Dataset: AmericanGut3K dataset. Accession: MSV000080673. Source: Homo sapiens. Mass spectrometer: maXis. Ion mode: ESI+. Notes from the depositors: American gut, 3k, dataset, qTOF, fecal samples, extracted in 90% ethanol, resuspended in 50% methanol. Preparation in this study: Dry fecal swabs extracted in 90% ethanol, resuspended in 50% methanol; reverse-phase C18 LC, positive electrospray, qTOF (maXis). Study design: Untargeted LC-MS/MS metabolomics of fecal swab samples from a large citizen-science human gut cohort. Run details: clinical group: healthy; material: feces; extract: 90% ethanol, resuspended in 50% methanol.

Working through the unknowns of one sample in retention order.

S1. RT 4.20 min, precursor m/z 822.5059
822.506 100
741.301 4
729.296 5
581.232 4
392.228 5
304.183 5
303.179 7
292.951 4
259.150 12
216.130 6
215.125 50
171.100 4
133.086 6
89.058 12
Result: Ion C37H76NO18+, likely [M+NH4]+ of C37H72O18; structure open. This scan alone may not settle the call.
Peak assignments: 89.058 = C4H9O2+; 133.086 = C6H13O3+; 171.100 = C9H15O3+; 215.125 = C11H19O4+; 259.150 = C13H23O5+; 303.179 = C15H27O6+; 822.506 = C37H76NO18+ precursor
Structure candidates for C37H72O18 [M+NH4]+, most likely first: O=C(O)CCCCCCCC(=O)OCCOCCOCCOCCOCCOCCOCCOCCOCCOCCOCCOCCOCCOCCO (in silico): 14%; none of these: 86%

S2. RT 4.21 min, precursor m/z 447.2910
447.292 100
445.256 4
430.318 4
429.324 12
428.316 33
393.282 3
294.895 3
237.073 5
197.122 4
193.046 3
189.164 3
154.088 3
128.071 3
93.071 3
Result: Best ion formula, uncertain: C21H44NaO8+. This ion alone may not settle the call.

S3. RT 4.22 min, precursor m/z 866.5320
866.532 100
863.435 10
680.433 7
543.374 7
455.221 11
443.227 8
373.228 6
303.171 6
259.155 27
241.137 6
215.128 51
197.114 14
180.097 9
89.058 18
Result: Ion formula C39H80NO19+; adduct and structure open. This scan alone may not settle the call.
Peak assignments: 89.058 = C4H9O2+; 215.128 = C11H19O4+; 303.171 = C22H23O+; 543.374 = C26H55O11+; 866.532 = C39H80NO19+ precursor

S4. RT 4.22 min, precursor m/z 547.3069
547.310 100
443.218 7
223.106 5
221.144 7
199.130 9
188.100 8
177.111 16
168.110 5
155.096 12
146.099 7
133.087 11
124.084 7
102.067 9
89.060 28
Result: Low-mass fragments fit 89.060 C4H9O2+. Formula: undetermined. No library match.

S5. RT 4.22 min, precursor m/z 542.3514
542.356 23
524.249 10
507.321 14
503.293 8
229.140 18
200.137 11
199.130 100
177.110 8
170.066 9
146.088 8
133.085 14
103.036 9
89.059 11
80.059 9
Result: Best ion formula, uncertain: C25H52NO11+. This scan alone may not settle the call.
Peak assignments: 89.059 = C4H9O2+; 133.085 = C6H13O3+; 177.110 = C8H17O4+; 199.130 = C11H19O3+; 229.140 = C12H21O4+; 542.356 = C25H52NO11+ precursor

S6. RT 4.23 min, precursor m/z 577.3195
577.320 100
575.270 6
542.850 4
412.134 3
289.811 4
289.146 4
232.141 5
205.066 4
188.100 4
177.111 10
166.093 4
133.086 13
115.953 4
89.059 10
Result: Best ion formula, uncertain: C28H49O12+. This scan alone may not settle the call.

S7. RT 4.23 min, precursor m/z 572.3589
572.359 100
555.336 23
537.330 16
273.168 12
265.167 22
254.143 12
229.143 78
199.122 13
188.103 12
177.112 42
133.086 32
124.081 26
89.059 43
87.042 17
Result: Best ion formula, uncertain: C26H54NO12+. This scan alone may not settle the call.
Peak assignments: 87.042 = C4H7O2+; 89.059 = C4H9O2+; 133.086 = C6H13O3+; 177.112 = C8H17O4+; 229.143 = C12H21O4+; 273.168 = C14H25O5+; 555.336 = C26H51O12+ (NH3 lost); 572.359 = C26H54NO12+ precursor

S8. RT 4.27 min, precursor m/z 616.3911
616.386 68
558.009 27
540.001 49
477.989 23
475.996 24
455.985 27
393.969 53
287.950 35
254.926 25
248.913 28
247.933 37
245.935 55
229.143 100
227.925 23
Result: Best ion formula, uncertain: C28H58NO13+. This scan alone may not settle the call. Much of the strong signal is not assigned to this ion.
